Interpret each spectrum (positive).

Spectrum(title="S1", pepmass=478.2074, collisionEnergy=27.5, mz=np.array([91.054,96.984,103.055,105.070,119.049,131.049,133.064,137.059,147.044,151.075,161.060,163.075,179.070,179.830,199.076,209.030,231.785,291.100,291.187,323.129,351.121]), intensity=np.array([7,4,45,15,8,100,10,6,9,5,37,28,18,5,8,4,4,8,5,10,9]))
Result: [M+NH4]+ of C24H28O9; best candidate, uncertain: COc1cc(C(O)C(COC(C)=O)Oc2ccc(C=CCOC(C)=O)cc2OC)ccc1O. (p = 0.52).
Structure candidates for C24H28O9 [M+NH4]+, most likely first: COc1cc(C(O)C(COC(C)=O)Oc2ccc(C=CCOC(C)=O)cc2OC)ccc1O (0.52); COc1cc(C(O)C(COC(C)=O)Oc2ccc(C=CCOC(C)=O)cc2)cc(OC)c1O (0.03); not listed (0.45)

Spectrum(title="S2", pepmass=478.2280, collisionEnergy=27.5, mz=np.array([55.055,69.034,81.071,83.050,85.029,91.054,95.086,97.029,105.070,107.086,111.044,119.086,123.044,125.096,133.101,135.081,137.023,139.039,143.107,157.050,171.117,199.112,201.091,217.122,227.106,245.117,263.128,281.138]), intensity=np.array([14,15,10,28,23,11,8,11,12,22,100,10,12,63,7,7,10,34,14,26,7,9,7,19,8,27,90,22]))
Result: Ion C21H36NO11+, likely [M+NH4]+ of C21H32O11; structure open. (p = 0.80).

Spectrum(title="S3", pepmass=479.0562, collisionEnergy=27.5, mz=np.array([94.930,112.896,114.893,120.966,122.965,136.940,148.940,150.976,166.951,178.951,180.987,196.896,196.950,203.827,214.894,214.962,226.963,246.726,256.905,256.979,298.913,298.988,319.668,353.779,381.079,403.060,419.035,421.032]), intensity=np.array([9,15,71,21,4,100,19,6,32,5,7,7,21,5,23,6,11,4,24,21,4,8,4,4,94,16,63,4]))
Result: Likely inorganic or metal-containing ion. (p = 0.80).

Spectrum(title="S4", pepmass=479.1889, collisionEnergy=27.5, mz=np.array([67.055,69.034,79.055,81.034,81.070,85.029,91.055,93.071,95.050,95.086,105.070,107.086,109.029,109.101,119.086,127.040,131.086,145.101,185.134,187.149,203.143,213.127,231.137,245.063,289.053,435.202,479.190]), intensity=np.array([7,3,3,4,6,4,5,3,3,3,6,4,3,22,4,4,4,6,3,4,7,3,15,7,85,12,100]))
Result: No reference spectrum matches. No formula scored well. Low-mass fragments fit 109.101 C8H13+, 105.070 C8H9+, 91.055 C7H7+, 81.070 C6H9+.

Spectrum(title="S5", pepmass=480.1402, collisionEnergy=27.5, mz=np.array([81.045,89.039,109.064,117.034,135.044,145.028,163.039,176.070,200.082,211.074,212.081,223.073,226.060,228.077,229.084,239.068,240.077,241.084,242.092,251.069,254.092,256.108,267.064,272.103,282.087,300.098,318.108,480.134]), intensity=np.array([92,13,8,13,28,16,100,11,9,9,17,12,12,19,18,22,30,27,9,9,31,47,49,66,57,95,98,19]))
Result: Ion formula probably C24H22N3O8+. (p = 0.51).

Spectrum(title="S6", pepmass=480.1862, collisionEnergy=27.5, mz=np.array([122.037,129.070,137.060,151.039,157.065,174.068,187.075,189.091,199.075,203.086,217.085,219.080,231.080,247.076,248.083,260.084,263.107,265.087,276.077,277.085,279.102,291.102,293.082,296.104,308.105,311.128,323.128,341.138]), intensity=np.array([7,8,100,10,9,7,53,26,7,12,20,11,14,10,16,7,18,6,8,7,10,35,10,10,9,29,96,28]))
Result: Ion formula probably C23H30NO10+. (p = 0.63).

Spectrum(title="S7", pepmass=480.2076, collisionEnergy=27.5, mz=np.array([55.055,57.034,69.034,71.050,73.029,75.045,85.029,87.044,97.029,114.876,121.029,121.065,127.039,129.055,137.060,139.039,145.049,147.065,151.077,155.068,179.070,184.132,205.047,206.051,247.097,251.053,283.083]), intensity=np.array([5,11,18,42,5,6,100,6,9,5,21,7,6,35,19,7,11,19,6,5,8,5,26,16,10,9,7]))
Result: Likely Verbasoside, CC1OC(OC2C(O)C(CO)OC(OCCc3ccc(O)c(O)c3)C2O)C(O)C(O)C1O or a close isomer (C20H30O12, [M+NH4]+). (p = 0.81).
Structure candidates for C20H30O12 [M+NH4]+, most likely first: Forsythoside E, CC1OC(OCC2OC(OCCc3ccc(O)c(O)c3)C(O)C(O)C2O)C(O)C(O)C1O (0.20); CC1OC(OC2C(OCCc3ccc(O)c(O)c3)OC(CO)C(O)C2O)C(O)C(O)C1O (0.11); Verbasoside, CC1OC(OC2C(O)C(CO)OC(OCCc3ccc(O)c(O)c3)C2O)C(O)C(O)C1O (0.11); not listed (0.58)

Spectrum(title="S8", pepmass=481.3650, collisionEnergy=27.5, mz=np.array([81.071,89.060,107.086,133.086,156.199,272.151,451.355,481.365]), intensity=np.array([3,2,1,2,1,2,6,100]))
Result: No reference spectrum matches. Candidate ion formulas, none certain: C25H54O6P+ (score 0.67, explains 77%). Top candidate: [M+H]+ of C25H53O6P. Losses from the precursor: CH2O to 451.355. Low-mass fragments fit 133.086 C6H13O3+, 107.086 C8H11+, 89.060 C4H9O2+, 81.071 C6H9+.
